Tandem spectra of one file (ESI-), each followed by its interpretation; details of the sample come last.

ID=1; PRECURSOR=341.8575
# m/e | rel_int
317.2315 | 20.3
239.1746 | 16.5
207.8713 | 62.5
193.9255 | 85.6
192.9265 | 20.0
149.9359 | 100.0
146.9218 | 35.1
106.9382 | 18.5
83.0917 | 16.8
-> Reads as inorganic or metal-containing ion. Elutes at 180 s. Energy setting: 21.5.

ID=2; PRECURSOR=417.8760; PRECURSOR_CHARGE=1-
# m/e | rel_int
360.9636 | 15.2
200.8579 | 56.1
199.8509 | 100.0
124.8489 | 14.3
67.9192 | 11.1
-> Reads as inorganic or metal-containing ion. This scan alone may not settle the call. Elutes at 184 s. Energy setting: 21.5.

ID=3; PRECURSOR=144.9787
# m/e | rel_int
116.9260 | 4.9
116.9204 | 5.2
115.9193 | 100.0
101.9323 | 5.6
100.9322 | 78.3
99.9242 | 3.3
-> Reads as inorganic or metal-containing ion. The spectrum may be mixed. Elutes at 183 s. Energy setting: 21.5.

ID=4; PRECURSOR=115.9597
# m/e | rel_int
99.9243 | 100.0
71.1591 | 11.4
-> Reads as inorganic or metal-containing ion. This scan alone may not settle the call. The spectrum may be mixed. Elutes at 181 s. Energy setting: 21.5.

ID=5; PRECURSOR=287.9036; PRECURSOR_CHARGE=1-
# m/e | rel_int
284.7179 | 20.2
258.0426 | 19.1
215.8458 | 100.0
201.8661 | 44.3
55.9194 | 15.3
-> Reads as inorganic or metal-containing ion. Elutes at 184 s. Energy setting: 21.5.

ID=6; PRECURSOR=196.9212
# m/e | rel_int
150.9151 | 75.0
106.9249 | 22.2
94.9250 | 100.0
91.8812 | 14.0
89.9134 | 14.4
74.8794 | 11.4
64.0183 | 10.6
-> Reads as inorganic or metal-containing ion. This scan alone may not settle the call. Elutes at 185 s. Energy setting: 21.5.

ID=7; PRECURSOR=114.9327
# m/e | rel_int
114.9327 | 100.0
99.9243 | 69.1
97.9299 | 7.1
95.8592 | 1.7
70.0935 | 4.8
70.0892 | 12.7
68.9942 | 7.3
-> Reads as inorganic or metal-containing ion. This scan alone may not settle the call. Elutes at 183 s. Energy setting: 21.5.

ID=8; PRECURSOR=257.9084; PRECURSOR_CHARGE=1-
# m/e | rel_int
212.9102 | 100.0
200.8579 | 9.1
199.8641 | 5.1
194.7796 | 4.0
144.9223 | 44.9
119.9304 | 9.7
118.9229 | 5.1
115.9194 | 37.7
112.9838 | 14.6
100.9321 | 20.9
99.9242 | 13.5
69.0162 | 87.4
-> Reads as inorganic or metal-containing ion. Elutes at 189 s. Energy setting: 21.5.

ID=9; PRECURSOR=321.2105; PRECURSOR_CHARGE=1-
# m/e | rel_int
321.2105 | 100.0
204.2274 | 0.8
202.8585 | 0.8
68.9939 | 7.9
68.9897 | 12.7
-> Best ion formula, uncertain: C16H33O4S-. This scan alone may not settle the call. Elutes at 186 s. Energy setting: 21.5.

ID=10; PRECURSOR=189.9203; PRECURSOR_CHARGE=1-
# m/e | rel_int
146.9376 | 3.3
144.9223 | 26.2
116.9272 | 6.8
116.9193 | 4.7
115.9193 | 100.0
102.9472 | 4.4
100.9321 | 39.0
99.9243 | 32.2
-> Reads as inorganic or metal-containing ion. Elutes at 180 s. Energy setting: 21.5.

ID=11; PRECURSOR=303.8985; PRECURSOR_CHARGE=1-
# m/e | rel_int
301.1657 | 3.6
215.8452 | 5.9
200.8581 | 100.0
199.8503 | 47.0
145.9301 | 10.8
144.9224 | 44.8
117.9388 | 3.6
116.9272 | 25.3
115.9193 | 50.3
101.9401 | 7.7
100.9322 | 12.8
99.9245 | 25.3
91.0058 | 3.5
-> Reads as inorganic or metal-containing ion. Elutes at 184 s. Energy setting: 21.5.

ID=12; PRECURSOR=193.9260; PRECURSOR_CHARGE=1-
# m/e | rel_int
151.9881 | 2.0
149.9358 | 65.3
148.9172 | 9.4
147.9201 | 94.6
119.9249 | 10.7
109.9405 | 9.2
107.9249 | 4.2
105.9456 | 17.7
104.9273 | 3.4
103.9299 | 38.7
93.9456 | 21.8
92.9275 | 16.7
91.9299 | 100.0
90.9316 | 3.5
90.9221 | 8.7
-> Reads as inorganic or metal-containing ion. Elutes at 184 s. Energy setting: 21.5.

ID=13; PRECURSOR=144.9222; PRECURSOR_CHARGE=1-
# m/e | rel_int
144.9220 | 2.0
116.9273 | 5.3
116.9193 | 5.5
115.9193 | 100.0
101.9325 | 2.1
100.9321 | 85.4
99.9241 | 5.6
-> Reads as inorganic or metal-containing ion. Elutes at 182 s. Energy setting: 21.5.

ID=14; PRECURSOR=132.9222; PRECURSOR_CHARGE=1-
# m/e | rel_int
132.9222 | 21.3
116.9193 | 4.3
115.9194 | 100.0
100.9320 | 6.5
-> Reads as inorganic or metal-containing ion. This scan alone may not settle the call. Elutes at 183 s. Energy setting: 21.5.

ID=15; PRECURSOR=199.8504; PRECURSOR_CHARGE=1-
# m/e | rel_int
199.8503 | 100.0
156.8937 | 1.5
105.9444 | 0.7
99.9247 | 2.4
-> Reads as inorganic or metal-containing ion. This scan alone may not settle the call. Elutes at 186 s. Energy setting: 21.5.

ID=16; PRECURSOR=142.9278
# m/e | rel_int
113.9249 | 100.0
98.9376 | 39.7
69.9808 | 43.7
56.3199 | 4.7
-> Reads as inorganic or metal-containing ion. This scan alone may not settle the call. Elutes at 189 s. Energy setting: 21.5.

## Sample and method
Sample origin: Solanum lycopersicum
MS platform: Thermo Q Exactive Plus Orbitrap
Preparation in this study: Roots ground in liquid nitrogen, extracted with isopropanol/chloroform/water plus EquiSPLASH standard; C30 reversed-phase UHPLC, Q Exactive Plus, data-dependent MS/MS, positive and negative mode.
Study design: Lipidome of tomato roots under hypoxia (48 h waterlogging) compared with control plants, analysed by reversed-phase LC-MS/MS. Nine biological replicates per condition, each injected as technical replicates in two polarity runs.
Method: C30 reversed phase, negative mode
Extract: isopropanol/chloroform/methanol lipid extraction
Treatment: hypoxia (48 h waterlogging)
Material: roots
Strain: Moneymaker
Project: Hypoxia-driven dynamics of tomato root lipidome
